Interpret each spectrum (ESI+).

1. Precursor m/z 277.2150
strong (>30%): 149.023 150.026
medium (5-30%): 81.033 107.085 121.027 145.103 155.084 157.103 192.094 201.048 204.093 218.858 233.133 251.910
Tentative composition C18H29O2+. A better scan would help confirm this. Some main peaks are unassigned, so the spectrum may be mixed. Eluted at 7.8 min.

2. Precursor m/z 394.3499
strong (>30%): 134.097 [C9H12N+] 394.349 [C28H44N+ precursor]
weak (<5%): 90.976 106.065 [C7H8N+] 107.053 135.100 152.976 158.965 184.886 210.121 237.152 282.231 322.255 [C23H32N+ (loss of C5H12)] 323.262
[M+H]+ of C28H43N; best candidate, uncertain: DODPA, CC(C)(C)CC(C)(C)c1ccc(Nc2ccc(C(C)(C)CC(C)(C)C)cc2)cc1. Class: Benzene and substituted derivatives. Estimated probability 0.53. Eluted at 9.8 min.
Structure candidates for C28H43N [M+H]+, most likely first: DODPA, CC(C)(C)CC(C)(C)c1ccc(Nc2ccc(C(C)(C)CC(C)(C)C)cc2)cc1, p=0.53; other, p=0.47

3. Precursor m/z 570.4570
strong (>30%): 133.086 [C6H13O3+] 177.112 [C8H17O4+] 371.226 [C16H35O9+]
medium (5-30%): 87.046 [C4H7O2+] 89.059 [C4H9O2+] 135.074 158.084 175.089 177.152 183.050 [C5H11O7+] 221.134 [C17H17+] 260.238 [C18H30N+] 283.169 391.869
C29H64NO9+; most likely C29H60O9 as [M+NH4]+. No structure assigned. A better scan would help confirm this. Estimated probability 0.86. Eluted at 7.6 min.
Structure candidates for C29H60O9 [M+NH4]+, most likely first: CCCCCCCCCCCC(C)OCCOCCOCCOCCOCCOCCOCCOCCO, p=0.22; CCCCCCCCCCCCCOCCOCCOCCOCCOCCOCCOCCOCCO, p=0.15; other, p=0.63

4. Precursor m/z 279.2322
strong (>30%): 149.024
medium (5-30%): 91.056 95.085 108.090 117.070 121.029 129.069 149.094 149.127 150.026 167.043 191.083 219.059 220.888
Tentative composition C18H31O2+. A better scan would help confirm this. Some main peaks are unassigned, so the spectrum may be mixed. Eluted at 7.1 min.

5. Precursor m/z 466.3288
strong (>30%): 155.010 [C3H8O5P+] 294.315 [C20H40N+] 312.325 [C20H42NO+]
medium (5-30%): 121.062 289.013 295.318 296.351 313.329 321.830 341.776 392.297 [C20H43NO4P+ (loss of C3H6O2)] 393.287 448.325 466.325 [C23H49NO6P+ precursor]
A weak lead: LPE O-18:1, C23H48NO6P, [M+H]+. Estimated probability 0.61. Eluted at 7.3 min.

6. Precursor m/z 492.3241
strong (>30%): 251.048 307.109 [C16H20O4P+] 363.173 [C20H28O4P+] 364.177 419.237 [C24H36O4P+ (loss of C4H11N)]
medium (5-30%): 132.969 [C3H2O4P+] 168.039 184.886 208.957 217.913 253.053 308.114 420.234 [C23H35NO4P+ (loss of C5H12)] 475.298 [C28H44O4P+ (loss of NH3)]
[M+NH4]+ of C28H43O4P; best candidate, uncertain: bis(2,4-ditert-butylphenyl) hydrogen phosphate, CC(C)(C)c1ccc(OP(=O)(O)Oc2ccc(C(C)(C)C)cc2C(C)(C)C)c(C(C)(C)C)c1. Estimated probability 0.59. Eluted at 8.4 min.
Structure candidates for C28H43O4P [M+NH4]+, most likely first: bis(2,4-ditert-butylphenyl) hydrogen phosphate, CC(C)(C)c1ccc(OP(=O)(O)Oc2ccc(C(C)(C)C)cc2C(C)(C)C)c(C(C)(C)C)c1, p=0.59; bis(2,6-ditert-butylphenyl) hydrogen phosphate, CC(C)(C)c1cccc(C(C)(C)C)c1OP(=O)(O)Oc1c(C(C)(C)C)cccc1C(C)(C)C, p=0.04; bis(3,5-ditert-butylphenyl) hydrogen phosphate, CC(C)(C)c1cc(OP(=O)(O)Oc2cc(C(C)(C)C)cc(C(C)(C)C)c2)cc(C(C)(C)C)c1, p=0.03; other, p=0.34

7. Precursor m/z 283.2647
strong (>30%): 91.055 [C7H7+] 93.070 [C7H9+] 97.064 [C6H9O+] 107.087 [C8H11+] 111.081 [C7H11O+] 121.101 [C9H13+] 135.118 [C10H15+] 149.133 [C11H17+]
medium (5-30%): 79.054 [C6H7+] 81.072 95.084 [C7H11+] 97.101 [C7H13+] 108.090 210.883
C18H35O2+; most likely C18H34O2 as [M+H]+. No structure assigned. Estimated probability 0.82. Eluted at 8.5 min.

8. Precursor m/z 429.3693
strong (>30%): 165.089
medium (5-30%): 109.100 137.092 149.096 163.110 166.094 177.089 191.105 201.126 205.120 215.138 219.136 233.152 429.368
Ion formula C29H49O2+; adduct and structure open. A better scan would help confirm this. Eluted at 10.0 min.

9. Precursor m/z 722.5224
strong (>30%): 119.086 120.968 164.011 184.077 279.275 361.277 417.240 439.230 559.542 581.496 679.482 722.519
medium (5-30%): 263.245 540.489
Formula: undetermined. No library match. Eluted at 9.6 min.

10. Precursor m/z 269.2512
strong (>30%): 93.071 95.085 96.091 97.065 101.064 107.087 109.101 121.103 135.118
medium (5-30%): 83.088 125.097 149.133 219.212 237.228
Formula: undetermined. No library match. Eluted at 8.8 min.

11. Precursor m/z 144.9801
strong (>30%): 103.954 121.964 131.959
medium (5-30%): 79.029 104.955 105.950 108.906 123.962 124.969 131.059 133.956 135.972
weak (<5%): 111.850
Likely inorganic or metal-containing ion. Estimated probability 0.80. Eluted at 13.5 min.

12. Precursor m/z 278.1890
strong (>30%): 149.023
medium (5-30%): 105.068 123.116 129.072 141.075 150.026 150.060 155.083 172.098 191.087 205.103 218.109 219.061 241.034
Tentative composition C20H24N+. A better scan would help confirm this. Some main peaks are unassigned, so the spectrum may be mixed. Eluted at 9.9 min.

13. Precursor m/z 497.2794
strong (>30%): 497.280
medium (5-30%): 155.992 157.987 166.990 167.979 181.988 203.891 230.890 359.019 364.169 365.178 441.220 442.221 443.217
Ion formula C28H43NaO4P+; adduct and structure open. This ion alone may not settle the call. Eluted at 8.3 min.

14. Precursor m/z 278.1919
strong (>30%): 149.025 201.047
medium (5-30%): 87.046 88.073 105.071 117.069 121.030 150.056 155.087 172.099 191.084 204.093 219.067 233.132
Tentative composition C20H24N+. Eluted at 9.8 min.

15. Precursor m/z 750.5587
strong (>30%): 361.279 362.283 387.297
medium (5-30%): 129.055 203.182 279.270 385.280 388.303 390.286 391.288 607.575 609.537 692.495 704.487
Mass differences fit C2H8NO4P to 609.537. Formula: undetermined. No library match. Eluted at 9.2 min.

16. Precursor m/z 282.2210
strong (>30%): 134.097 [C9H12N+] 282.224 [C20H28N+ precursor]
medium (5-30%): 92.053 93.068 127.078 132.992 135.101 135.120 210.127 [C15H16N+ (loss of C5H12)] 210.883 211.133 215.893 228.893 240.270
C20H28N+; most likely C20H27N as [M+H]+. No structure assigned. A better scan would help confirm this. Estimated probability 0.73. Eluted at 8.3 min.

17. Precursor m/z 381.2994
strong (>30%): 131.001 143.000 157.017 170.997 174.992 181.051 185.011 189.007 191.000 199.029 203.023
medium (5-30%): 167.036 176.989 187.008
Ion formula C21H42NaO4+; adduct and structure open. This ion alone may not settle the call. Some main peaks are unassigned, so the spectrum may be mixed. Eluted at 8.5 min.

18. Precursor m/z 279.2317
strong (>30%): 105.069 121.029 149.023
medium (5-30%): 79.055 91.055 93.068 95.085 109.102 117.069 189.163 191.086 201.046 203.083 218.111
Ion formula C18H31O2+; adduct and structure open. A better scan would help confirm this. Some main peaks are unassigned, so the spectrum may be mixed. Eluted at 8.0 min.

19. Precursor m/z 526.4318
strong (>30%): 89.060 133.086 177.113 327.200 [C14H31O8+]
medium (5-30%): 86.099 87.042 90.059 134.091 136.130 195.132 221.140 239.147 [C10H23O6+] 240.151 283.179
C27H60NO8+; most likely C27H56O8 as [M+NH4]+. No structure assigned. A better scan would help confirm this. Estimated probability 0.92. Eluted at 7.6 min.
Structure candidates for C27H56O8 [M+NH4]+, most likely first: CCCCCCCCCCCCCOCCOCCOCCOCCOCCOCCOCCO, p=0.15; CCCCCCCCCCCC(C)OCCOCCOCCOCCOCCOCCOCCO (in silico), p=0.08; other, p=0.77

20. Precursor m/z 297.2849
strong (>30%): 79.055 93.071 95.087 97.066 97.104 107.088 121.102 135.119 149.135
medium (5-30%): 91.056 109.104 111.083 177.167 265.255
Small ions: 95.087 C7H11+, 93.071 C7H9+, 79.055 C6H7+. Formula: undetermined. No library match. Eluted at 9.4 min.

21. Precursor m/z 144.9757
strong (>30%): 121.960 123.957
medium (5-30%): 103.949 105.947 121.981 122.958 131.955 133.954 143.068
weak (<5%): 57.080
Likely inorganic or metal-containing ion. Estimated probability 0.80. Eluted at 11.9 min.

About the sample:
Organism: Homo sapiens
MS platform: maXis
Study design: Untargeted LC-MS metabolomics of human breast milk samples to detect maternal drugs and dietary compounds in milk. The runs are milk samples from mothers plus blanks; there is no experimental group design.
Method: RPLC positive mode, maXis impact HD
Material: breast milk
Title: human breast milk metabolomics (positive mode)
